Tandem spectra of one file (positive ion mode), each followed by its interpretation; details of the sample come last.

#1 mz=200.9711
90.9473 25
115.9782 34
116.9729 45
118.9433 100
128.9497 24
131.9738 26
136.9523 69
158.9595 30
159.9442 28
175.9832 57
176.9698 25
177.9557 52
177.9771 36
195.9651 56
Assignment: Reads as inorganic or metal-containing ion. RT = 15.0 min

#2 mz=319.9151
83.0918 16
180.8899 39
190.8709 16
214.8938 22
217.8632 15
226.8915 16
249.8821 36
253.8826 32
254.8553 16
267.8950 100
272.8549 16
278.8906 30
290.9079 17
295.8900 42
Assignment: Reads as inorganic or metal-containing ion. RT = 15.0 min

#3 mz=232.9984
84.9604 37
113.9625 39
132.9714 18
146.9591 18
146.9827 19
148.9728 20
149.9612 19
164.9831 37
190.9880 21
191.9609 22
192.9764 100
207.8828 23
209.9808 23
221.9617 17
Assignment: Reads as inorganic or metal-containing ion. RT = 15.0 min

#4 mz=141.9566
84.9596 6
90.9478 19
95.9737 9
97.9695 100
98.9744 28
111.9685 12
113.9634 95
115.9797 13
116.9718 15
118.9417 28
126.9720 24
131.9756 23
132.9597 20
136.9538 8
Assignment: Reads as inorganic or metal-containing ion. RT = 15.0 min

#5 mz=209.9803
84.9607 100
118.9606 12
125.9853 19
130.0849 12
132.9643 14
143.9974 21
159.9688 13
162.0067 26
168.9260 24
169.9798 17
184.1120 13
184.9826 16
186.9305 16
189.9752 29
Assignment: Reads as inorganic or metal-containing ion. RT = 15.0 min

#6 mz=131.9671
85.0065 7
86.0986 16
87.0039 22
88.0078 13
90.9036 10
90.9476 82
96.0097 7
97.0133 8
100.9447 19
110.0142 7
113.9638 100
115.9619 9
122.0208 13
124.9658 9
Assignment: Reads as inorganic or metal-containing ion. RT = 15.0 min

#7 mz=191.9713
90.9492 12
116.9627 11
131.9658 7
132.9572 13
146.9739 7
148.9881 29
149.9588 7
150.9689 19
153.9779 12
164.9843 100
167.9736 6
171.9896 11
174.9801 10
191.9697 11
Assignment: Reads as inorganic or metal-containing ion. RT = 15.0 min

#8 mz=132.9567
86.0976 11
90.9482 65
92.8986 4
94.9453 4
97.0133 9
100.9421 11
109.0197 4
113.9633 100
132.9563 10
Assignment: Reads as inorganic or metal-containing ion. RT = 15.0 min

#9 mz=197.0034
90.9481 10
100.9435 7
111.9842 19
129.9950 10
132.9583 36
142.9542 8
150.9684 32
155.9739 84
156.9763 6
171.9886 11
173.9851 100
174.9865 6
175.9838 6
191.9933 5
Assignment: Reads as inorganic or metal-containing ion. RT = 15.0 min

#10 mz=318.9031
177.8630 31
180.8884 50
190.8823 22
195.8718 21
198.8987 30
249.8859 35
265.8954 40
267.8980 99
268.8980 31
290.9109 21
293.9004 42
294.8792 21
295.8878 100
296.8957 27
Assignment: Reads as inorganic or metal-containing ion. RT = 15.0 min

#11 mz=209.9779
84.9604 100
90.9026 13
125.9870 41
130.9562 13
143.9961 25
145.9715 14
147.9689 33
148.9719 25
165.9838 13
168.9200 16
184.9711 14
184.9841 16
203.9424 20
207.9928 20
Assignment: Reads as inorganic or metal-containing ion. RT = 15.0 min

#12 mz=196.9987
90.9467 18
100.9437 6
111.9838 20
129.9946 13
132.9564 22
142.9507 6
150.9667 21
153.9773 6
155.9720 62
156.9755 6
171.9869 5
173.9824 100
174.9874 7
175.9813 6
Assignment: Reads as inorganic or metal-containing ion. RT = 15.0 min

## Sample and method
Species: Mus musculus
Instrument: maXis
Preparation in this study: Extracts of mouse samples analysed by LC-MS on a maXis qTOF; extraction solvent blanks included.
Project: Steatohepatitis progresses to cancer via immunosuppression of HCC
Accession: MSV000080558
